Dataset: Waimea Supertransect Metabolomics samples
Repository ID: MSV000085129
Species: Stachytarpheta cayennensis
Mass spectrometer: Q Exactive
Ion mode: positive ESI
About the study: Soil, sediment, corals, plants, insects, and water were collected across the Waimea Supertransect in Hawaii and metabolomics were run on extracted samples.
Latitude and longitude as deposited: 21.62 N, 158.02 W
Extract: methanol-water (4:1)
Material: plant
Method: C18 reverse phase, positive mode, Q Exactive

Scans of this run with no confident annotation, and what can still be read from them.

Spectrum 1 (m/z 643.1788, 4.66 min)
{94.9008, 4}, {189.0548, 8} (C11H9O3+), {191.0712, 19} (C11H11O3+), {197.0214, 10} (C10H6NaO3+), {198.0283, 33} (C10H7NaO3+•), {199.0373, 26} (C10H8NaO3+), {228.0405, 17} (C11H9NaO4+•), {229.0473, 24} (C11H10NaO4+), {241.1346, 9}, {361.1056, 20} (C20H18NaO5+), {375.0852, 10} (C20H16NaO6+), {389.1028, 7} (C23H17O6+), {397.1330, 7}, {403.0770, 12}, {404.0865, 9}, {435.1067, 39}, {537.1523, 25} (C30H26NaO8+ loss of C3H6O4), {579.1276, 12}, {593.1467, 8}, {611.1517, 100} (C32H28NaO11+ loss of CH4O), {611.2513, 7}, {643.1709, 41}
ID: Ion C33H32NaO12+, likely [M+Na]+ of C33H32O12; structure open. A better scan would help confirm this.

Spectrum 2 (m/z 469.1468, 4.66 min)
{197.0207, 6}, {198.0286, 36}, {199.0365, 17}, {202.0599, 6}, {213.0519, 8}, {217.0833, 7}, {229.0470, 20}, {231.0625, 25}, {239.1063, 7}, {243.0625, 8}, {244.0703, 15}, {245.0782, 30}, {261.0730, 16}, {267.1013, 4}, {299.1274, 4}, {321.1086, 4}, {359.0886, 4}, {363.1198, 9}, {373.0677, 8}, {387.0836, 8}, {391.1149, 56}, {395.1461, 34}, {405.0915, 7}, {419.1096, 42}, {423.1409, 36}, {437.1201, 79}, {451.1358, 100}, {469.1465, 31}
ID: Formula candidates: C23H26NaO9+ (score 0.84, explains 100%). The first would be C23H26O9 as [M+Na]+. Assuming C23H26NaO9+: assigned ions: 451.1358 C23H24NaO8+, 437.1201 C22H22NaO8+, 423.1409 C22H24NaO7+, 395.1461 C21H24NaO6+, 391.1149 C21H20NaO6+, 363.1198 C20H20NaO5+, 299.1274 C18H19O4+, 261.0730 C12H14NaO5+, 245.0782 C12H14NaO4+, 243.0625 C12H12NaO4+, 239.1063 C16H15O2+, 231.0625 C11H12NaO4+, 229.0470 C11H10NaO4+, 217.0833 C11H14NaO3+, 213.0519 C11H10NaO3+, 199.0365 C10H8NaO3+, 197.0207 C10H6NaO3+.

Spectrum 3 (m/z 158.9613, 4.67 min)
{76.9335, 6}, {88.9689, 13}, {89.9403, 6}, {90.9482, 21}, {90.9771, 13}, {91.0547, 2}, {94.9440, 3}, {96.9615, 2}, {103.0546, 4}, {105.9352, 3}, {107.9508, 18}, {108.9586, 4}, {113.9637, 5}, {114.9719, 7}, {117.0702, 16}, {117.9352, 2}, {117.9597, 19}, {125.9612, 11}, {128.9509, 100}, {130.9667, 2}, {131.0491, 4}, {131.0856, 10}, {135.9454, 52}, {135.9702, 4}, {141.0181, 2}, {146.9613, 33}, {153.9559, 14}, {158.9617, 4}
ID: Reads as inorganic or metal-containing ion.

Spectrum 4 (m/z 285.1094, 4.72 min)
{89.9918, 2}, {109.9395, 2}, {134.0336, 19}, {168.8141, 1}, {174.0646, 5} (C9H11NaO2+•), {240.2325, 2}, {241.1196, 25} (C14H18NaO2+ loss of CO2), {283.2865, 1}, {285.1093, 100} (C15H18NaO4+ (precursor))
ID: Ion C15H18NaO4+, likely [M+Na]+ of C15H18O4; structure open. A better scan would help confirm this.

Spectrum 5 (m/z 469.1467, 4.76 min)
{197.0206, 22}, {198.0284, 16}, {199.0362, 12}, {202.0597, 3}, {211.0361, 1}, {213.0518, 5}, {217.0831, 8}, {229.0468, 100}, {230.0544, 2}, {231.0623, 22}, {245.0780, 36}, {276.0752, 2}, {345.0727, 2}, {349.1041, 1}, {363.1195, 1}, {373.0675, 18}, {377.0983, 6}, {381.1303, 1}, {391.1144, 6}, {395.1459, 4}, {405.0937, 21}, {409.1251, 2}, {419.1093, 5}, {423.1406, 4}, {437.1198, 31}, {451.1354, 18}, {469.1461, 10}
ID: No annotation.

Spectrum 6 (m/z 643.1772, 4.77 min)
{198.0285, 4}, {199.0364, 4}, {228.0388, 9}, {229.0471, 4}, {231.0628, 3}, {271.0600, 5} (C15H11O5+), {361.1050, 30} (C20H18NaO5+), {379.1092, 2}, {389.1015, 3}, {402.3765, 2}, {407.1099, 3}, {435.1042, 36} (C22H20NaO8+), {478.8880, 2}, {537.1517, 26} (C30H26NaO8+ loss of C3H6O4), {583.1495, 3}, {611.1519, 100} (C32H28NaO11+ loss of CH4O), {615.1744, 2}, {643.1749, 27} (C33H32NaO12+ (precursor))
ID: Ion C33H32NaO12+, likely [M+Na]+ of C33H32O12; structure open. A better scan would help confirm this.

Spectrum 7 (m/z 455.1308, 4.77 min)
{197.0208, 20} (C10H6NaO3+), {198.0286, 20} (C10H7NaO3+•), {199.0366, 11} (C10H8NaO3+), {201.0510, 1}, {202.0602, 3}, {203.0679, 1}, {213.0528, 1}, {229.0470, 100} (C11H10NaO4+), {230.0547, 5}, {231.0625, 26} (C11H12NaO4+), {247.0576, 7} (C11H12NaO5+), {276.0732, 4}, {304.0697, 1}, {317.0786, 2}, {335.2576, 1}, {345.0737, 4}, {349.1038, 1}, {373.0677, 25}, {377.0993, 13} (C20H18NaO6+ loss of C2H6O3), {381.1303, 3}, {405.0942, 36}, {409.1258, 4} (C21H22NaO7+ loss of CH2O2), {419.1110, 1}, {423.1046, 23} (C21H20NaO8+ loss of CH4O), {437.1205, 49} (C22H22NaO8+ loss of H2O), {455.1311, 24} (C22H24NaO9+ (precursor))
ID: Ion formula probably C22H24NaO9+.

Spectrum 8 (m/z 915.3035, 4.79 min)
{197.0208, 15} (C10H6NaO3+), {198.0286, 11} (C10H7NaO3+•), {199.0363, 8} (C10H8NaO3+), {202.0594, 1}, {229.0470, 100} (C11H10NaO4+), {230.0549, 2}, {231.0625, 19} (C11H12NaO4+), {244.0698, 1}, {245.0780, 2}, {276.0759, 2}, {345.0721, 2}, {363.1197, 1}, {373.0679, 19} (C20H14NaO6+), {377.0989, 7} (C20H18NaO6+), {381.1299, 1}, {387.0827, 1}, {391.1146, 6} (C21H20NaO6+), {395.1462, 3}, {405.0941, 28} (C21H18NaO7+), {409.1254, 2}, {419.1096, 6} (C22H20NaO7+), {423.1413, 3}, {437.1201, 74} (C22H22NaO8+), {451.1358, 24} (C23H24NaO8+), {469.1465, 64} (C23H26NaO9+)
ID: Ion formula probably C46H52NaO18+.

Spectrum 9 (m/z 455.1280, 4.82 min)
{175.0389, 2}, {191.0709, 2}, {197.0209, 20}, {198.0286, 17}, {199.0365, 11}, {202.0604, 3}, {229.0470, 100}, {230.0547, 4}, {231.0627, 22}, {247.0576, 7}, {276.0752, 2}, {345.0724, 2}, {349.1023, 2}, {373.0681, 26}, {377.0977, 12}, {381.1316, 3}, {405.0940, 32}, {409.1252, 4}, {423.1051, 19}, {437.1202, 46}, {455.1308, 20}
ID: Formula candidates: C19H22F2N4O5P+ (score 0.09, explains 97%).

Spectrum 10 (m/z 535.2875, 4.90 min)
{81.0705, 1} (C6H9+), {84.9624, 1}, {169.8944, 2}, {220.0693, 2}, {251.1249, 23} (C12H20NaO4+), {262.9226, 3}, {307.1507, 11}, {327.6674, 2}, {429.1412, 2}, {535.2874, 100} (C27H44NaO9+ (precursor))
ID: Ion C27H44NaO9+, likely [M+Na]+ of C27H44O9; structure open.

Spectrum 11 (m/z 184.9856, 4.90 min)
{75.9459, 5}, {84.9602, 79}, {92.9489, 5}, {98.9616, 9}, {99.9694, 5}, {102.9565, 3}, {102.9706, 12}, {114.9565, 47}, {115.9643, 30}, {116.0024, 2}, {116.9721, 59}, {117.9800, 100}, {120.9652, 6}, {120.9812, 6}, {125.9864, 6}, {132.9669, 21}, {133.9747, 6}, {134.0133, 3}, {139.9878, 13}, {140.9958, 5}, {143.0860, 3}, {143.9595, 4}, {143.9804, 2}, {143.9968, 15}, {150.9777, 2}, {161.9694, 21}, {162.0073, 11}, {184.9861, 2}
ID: Reads as inorganic or metal-containing ion.

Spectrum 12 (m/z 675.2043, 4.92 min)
{198.0291, 3}, {199.0373, 3}, {229.0470, 2}, {231.0636, 5} (C11H12NaO4+), {329.0789, 3}, {331.0941, 3}, {333.1103, 3}, {337.3969, 2}, {357.0748, 3}, {361.0596, 4}, {361.1045, 73} (C20H18NaO5+), {367.0795, 3}, {369.0922, 2}, {389.0997, 42} (C21H18NaO6+), {435.1052, 3}, {467.1314, 8} (C23H24NaO9+), {477.1324, 3}, {505.1233, 4}, {507.1398, 4}, {509.1562, 4}, {537.1516, 100} (C30H26NaO8+ loss of C4H10O5), {565.1454, 27}, {569.1761, 10}, {597.1750, 5}, {611.1506, 5}, {625.1610, 2}, {643.1787, 88} (C33H32NaO12+ loss of CH4O), {675.2023, 42} (C34H36NaO13+ (precursor))
ID: Ion formula probably C34H36NaO13+. A better scan would help confirm this.

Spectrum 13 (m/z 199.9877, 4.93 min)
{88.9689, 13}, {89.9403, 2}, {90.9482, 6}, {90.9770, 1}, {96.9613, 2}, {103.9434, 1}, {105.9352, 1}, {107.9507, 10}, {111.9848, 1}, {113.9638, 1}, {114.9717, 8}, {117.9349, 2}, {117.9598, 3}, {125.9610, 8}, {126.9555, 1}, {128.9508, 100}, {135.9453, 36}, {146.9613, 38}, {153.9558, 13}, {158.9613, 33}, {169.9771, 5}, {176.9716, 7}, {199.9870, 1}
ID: Reads as inorganic or metal-containing ion.

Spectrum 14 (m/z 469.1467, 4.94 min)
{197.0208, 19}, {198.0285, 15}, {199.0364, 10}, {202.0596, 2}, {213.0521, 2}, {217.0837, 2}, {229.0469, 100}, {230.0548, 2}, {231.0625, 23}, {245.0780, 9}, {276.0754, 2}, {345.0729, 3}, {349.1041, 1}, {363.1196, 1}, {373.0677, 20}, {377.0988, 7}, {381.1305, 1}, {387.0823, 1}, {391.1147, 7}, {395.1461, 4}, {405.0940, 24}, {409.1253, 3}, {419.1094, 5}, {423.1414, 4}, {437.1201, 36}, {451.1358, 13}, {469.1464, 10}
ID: Formula candidates: C23H26NaO9+ (score 0.79, explains 92%). The first would be C23H26O9 as [M+Na]+. Assuming C23H26NaO9+: assigned ions: 451.1358 C23H24NaO8+, 437.1201 C22H22NaO8+, 395.1461 C21H24NaO6+, 391.1147 C21H20NaO6+, 245.0780 C12H14NaO4+, 231.0625 C11H12NaO4+, 229.0469 C11H10NaO4+, 199.0364 C10H8NaO3+, 197.0208 C10H6NaO3+.

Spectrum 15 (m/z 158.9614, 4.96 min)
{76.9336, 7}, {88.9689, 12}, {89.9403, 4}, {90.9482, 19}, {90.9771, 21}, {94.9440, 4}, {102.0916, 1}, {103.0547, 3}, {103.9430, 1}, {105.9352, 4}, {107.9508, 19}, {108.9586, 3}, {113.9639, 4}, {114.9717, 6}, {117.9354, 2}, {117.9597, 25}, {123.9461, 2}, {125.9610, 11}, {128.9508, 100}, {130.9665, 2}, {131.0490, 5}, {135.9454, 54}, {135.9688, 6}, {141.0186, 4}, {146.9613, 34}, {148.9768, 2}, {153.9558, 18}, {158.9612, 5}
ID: Reads as inorganic or metal-containing ion.
